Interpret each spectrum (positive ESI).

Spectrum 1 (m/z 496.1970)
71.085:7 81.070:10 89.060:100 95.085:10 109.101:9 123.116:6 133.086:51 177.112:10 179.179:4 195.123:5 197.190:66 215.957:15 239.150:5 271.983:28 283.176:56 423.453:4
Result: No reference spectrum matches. No formula scored well. Small ions: 133.086 C6H13O3+, 123.116 C9H15+, 109.101 C8H13+, 95.085 C7H11+, 89.060 C4H9O2+, 81.070 C6H9+, 71.085 C5H11+. Elutes at 9.6 min.

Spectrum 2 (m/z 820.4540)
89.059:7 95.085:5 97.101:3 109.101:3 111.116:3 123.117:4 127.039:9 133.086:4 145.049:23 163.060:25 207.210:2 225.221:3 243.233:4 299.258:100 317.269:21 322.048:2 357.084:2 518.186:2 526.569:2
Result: Tentative composition C36H70NO19+. Elutes at 9.6 min.
Annotated peaks: 317.269 = C18H37O4+ | 299.258 = C18H35O3+ | 163.060 = C6H11O5+ | 145.049 = C6H9O4+ | 133.086 = C6H13O3+ | 127.039 = C6H7O3+ | 95.085 = C7H11+ | 89.059 = C4H9O2+

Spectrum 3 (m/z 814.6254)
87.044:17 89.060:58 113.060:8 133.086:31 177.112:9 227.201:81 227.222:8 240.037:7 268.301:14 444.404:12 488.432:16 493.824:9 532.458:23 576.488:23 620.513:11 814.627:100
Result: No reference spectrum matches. No formula scored well. Small ions: 133.086 C6H13O3+, 113.060 C6H9O2+, 89.060 C4H9O2+, 87.044 C4H7O2+. Elutes at 9.6 min.

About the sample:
Species: Streptomyces coelicolor
Mass spectrometer: Orbitrap ID-X
Sample metadata: method: Orbitrap ID-X LC-MS/MS; extract: butanol
Title: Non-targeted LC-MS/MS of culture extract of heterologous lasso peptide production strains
